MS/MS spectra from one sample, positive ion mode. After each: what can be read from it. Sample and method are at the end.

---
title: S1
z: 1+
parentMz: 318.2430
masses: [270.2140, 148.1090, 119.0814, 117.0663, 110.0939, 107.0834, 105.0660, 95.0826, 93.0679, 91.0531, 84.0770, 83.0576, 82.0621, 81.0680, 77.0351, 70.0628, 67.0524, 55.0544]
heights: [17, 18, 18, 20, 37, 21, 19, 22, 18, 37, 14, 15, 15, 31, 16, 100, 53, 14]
Ion formula probably C20H32NO2+. Some main peaks are unassigned, so the spectrum may be mixed. Observed at 1.6 min.

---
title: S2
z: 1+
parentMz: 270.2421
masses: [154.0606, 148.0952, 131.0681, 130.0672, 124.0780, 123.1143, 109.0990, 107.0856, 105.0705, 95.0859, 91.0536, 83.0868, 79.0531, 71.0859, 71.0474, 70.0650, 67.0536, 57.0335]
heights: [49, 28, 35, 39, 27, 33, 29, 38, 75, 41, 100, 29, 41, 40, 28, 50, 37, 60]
Ion formula probably C16H32NO2+. Some main peaks are unassigned, so the spectrum may be mixed. Observed at 1.7 min.

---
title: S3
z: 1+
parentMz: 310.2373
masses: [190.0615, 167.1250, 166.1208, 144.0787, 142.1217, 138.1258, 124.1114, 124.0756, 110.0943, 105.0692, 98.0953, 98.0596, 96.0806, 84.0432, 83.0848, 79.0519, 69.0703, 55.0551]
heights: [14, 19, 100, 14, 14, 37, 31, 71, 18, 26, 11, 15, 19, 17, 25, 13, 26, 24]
By mass alone: 98.0953 C6H12N+, 96.0806 C6H10N+, 83.0848 C6H11+, 69.0703 C5H9+, 55.0551 C4H7+. Observed at 1.7 min.

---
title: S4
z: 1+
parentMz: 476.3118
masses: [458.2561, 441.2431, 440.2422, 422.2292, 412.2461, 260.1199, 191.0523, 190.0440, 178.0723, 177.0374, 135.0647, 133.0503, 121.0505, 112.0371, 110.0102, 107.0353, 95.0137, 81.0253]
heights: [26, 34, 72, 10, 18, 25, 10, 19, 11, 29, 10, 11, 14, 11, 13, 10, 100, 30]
By mass alone: 95.0137 C5H3O2+. Observed at 1.7 min.

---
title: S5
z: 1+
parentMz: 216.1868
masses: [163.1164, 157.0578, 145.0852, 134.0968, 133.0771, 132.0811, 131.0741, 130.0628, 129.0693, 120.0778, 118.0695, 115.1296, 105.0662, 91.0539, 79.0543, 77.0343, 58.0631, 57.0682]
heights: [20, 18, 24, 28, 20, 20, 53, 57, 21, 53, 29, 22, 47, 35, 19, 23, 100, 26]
Unassigned. Observed at 1.7 min.

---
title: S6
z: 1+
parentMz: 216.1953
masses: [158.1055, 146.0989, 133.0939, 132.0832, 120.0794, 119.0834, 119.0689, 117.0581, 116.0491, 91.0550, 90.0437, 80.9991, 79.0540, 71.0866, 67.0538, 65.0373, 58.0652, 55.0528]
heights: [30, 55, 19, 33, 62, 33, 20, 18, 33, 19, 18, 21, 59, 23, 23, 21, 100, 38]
Ion C12H26NO2+, likely [M+H]+ of C12H25NO2; structure open. Some main peaks are unassigned, so the spectrum may be mixed. Observed at 1.7 min.

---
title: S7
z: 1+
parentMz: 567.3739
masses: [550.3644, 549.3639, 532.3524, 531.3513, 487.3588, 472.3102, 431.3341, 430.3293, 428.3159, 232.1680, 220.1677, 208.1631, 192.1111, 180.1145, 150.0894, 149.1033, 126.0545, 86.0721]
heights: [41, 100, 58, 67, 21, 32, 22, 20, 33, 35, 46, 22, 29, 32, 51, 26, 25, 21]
Losses from the precursor: H2O to 549.3639, 2 H2O to 531.3513. Observed at 1.8 min.

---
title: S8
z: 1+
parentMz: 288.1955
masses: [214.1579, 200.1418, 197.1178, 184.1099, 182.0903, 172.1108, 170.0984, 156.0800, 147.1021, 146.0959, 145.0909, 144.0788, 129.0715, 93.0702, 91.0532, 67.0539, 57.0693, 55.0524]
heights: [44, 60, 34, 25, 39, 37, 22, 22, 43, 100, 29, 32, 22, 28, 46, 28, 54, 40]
ion: ["C15H20N+ (loss of C3H6O2)", "C14H18N+ (loss of C4H8O2)", null, null, null, "C12H14N+", null, "C11H10N+", null, "C10H12N+", null, null, null, "C7H9+", "C7H7+", "C5H7+", "C4H9+", null]
Ion formula probably C18H26NO2+. Estimated probability 0.81. Observed at 1.8 min.

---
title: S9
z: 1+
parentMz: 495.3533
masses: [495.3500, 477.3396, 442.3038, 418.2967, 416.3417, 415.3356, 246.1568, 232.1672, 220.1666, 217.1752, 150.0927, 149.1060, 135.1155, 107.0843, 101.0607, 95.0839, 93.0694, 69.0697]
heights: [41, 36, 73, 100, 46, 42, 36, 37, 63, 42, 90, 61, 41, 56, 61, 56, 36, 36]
By mass alone: 101.0607 C5H9O2+, 69.0697 C5H9+. Observed at 1.8 min.

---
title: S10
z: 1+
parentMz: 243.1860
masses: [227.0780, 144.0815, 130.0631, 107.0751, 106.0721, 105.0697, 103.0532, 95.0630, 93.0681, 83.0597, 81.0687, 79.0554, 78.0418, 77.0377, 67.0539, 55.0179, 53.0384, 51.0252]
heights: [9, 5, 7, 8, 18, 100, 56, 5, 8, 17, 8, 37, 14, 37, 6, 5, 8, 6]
ion: [null, "C10H10N+ (loss of C6H13N)", null, null, null, "C8H9+", "C8H7+", null, null, "C4H7N2+", "C6H9+", "C6H7+", null, "C6H5+", "C5H7+", null, "C4H5+", null]
Ion formula probably C16H23N2+. Estimated probability 0.56. Observed at 1.8 min.

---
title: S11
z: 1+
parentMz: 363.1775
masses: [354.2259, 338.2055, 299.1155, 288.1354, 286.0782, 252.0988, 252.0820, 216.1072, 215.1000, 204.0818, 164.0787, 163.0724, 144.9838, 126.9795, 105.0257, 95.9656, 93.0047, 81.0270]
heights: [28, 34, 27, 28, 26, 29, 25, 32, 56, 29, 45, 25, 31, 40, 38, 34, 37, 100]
Unknown. Observed at 1.9 min.

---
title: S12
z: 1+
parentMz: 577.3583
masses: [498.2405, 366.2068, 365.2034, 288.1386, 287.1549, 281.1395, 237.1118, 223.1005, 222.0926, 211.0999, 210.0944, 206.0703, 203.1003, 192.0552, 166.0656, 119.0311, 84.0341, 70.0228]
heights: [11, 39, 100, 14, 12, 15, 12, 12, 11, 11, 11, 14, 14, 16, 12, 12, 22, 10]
Unassigned. Observed at 1.9 min.

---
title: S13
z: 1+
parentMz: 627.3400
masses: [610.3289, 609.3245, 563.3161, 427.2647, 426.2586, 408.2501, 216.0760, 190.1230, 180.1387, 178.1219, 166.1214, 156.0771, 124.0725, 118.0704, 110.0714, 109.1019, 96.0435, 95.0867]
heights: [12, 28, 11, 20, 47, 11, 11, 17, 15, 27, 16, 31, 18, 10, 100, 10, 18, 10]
By mass alone: 109.1019 C8H13+, 95.0867 C7H11+. Observed at 2.1 min.

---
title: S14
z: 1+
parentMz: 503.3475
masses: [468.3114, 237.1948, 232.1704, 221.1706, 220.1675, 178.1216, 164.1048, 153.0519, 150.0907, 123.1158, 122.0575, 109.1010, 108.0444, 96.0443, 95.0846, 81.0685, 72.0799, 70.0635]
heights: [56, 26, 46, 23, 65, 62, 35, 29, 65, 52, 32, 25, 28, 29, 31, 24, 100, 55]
Losses from the precursor: H2O + NH3 to 468.3114. By mass alone: 109.1010 C8H13+, 72.0799 C4H10N+, 70.0635 C4H8N+. Tentative formulas, best first: C29H47N2O5+ (93% of fragment height); C26H51N2O5S+ (96% of fragment height). Observed at 2.2 min.

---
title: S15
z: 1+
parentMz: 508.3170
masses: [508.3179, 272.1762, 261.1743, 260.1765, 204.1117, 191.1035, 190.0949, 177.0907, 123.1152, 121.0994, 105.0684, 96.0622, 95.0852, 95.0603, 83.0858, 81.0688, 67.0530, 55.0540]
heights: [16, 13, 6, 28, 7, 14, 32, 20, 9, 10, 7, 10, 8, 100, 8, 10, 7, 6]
By mass alone: 95.0603 C5H7N2+, 83.0858 C6H11+, 55.0540 C4H7+. Observed at 2.2 min.

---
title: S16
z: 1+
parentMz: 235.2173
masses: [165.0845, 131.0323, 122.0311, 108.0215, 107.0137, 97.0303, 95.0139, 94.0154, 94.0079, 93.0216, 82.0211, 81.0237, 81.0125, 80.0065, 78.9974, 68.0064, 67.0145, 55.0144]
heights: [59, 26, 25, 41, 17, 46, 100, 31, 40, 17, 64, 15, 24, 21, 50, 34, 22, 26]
Unknown. Observed at 2.3 min.

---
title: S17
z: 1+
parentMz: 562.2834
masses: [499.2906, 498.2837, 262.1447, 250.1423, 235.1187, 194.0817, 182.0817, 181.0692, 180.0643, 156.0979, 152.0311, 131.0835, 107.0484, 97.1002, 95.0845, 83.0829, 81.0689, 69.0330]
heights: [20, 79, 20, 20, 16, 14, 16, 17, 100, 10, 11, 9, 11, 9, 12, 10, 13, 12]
By mass alone: 97.1002 C7H13+. Observed at 2.3 min.

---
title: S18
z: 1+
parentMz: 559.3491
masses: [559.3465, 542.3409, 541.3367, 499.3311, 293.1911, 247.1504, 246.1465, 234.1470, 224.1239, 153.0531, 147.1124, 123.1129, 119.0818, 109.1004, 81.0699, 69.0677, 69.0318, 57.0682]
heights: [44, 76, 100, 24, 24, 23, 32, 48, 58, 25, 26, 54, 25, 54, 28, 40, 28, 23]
Losses from the precursor: H2O to 541.3367, C2H4O2 to 499.3311. By mass alone: 81.0699 C6H9+. Observed at 2.5 min.

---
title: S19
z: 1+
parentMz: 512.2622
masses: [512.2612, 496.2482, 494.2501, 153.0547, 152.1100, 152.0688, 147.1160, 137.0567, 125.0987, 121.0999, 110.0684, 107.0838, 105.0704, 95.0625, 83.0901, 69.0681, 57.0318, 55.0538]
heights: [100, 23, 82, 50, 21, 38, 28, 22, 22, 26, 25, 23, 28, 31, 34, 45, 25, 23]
Losses from the precursor: H2O to 494.2501. By mass alone: 105.0704 C8H9+, 55.0538 C4H7+. Observed at 2.5 min.

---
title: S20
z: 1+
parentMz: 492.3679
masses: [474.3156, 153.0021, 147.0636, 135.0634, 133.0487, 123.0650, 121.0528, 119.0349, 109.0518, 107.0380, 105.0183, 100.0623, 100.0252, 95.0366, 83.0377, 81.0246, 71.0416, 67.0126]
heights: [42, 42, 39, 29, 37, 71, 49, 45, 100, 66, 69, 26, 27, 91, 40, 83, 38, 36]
By mass alone: 105.0183 C3H5O4+. Observed at 2.6 min.

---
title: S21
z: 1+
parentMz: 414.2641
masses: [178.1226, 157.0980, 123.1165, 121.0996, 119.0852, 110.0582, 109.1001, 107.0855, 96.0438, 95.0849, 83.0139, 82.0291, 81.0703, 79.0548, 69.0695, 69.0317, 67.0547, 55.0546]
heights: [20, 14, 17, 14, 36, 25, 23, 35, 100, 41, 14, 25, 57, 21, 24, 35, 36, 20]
By mass alone: 107.0855 C8H11+, 83.0139 C4H3O2+, 82.0291 C4H4NO+, 81.0703 C6H9+, 79.0548 C6H7+, 69.0695 C5H9+, 67.0547 C5H7+, 55.0546 C4H7+. Observed at 2.7 min.

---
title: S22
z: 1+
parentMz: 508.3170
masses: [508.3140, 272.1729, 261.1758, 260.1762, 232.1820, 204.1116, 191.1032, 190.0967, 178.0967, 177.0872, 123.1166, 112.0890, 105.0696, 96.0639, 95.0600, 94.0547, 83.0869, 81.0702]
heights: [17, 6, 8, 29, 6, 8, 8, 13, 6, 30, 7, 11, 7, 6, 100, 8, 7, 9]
By mass alone: 123.1166 C9H15+, 83.0869 C6H11+, 81.0702 C6H9+. Observed at 2.7 min.

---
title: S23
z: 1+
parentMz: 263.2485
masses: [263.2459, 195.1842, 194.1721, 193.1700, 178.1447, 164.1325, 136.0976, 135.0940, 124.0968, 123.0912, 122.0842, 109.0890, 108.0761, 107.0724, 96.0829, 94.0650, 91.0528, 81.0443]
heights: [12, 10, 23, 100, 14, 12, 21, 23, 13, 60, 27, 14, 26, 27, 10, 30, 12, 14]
By mass alone: 94.0650 C6H8N+. Tentative formulas, best first: C17H31N2+ (57% of fragment height). Observed at 2.7 min.

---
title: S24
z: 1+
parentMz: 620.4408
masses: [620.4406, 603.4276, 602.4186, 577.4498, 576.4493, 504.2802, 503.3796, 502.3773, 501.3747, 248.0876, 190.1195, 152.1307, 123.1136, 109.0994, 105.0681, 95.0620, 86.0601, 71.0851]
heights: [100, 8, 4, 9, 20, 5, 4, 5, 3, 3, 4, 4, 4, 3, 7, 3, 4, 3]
Losses from the precursor: CO2 to 576.4493. By mass alone: 86.0601 C4H8NO+, 71.0851 C5H11+. Observed at 2.8 min.

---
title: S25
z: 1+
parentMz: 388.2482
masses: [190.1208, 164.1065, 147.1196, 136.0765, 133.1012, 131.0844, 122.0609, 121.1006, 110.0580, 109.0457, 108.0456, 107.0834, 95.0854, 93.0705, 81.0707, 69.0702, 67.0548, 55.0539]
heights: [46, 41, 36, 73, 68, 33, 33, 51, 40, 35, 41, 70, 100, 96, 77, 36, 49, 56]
By mass alone: 136.0765 C8H10NO+, 133.1012 C10H13+, 122.0609 C7H8NO+, 95.0854 C7H11+, 93.0705 C7H9+, 81.0707 C6H9+, 69.0702 C5H9+, 67.0548 C5H7+, 55.0539 C4H7+. Observed at 2.8 min.

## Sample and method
Species named by the depositors: Marine sponges, algae and tunicates
Study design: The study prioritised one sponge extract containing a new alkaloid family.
Extract: n-BuOH partition of EtOH extract
Method: UPLC-QTOF MS/MS, Agilent 6545
Material: marine sponge n-BuOH extract
Title: Marine Specimens Lab
Accession: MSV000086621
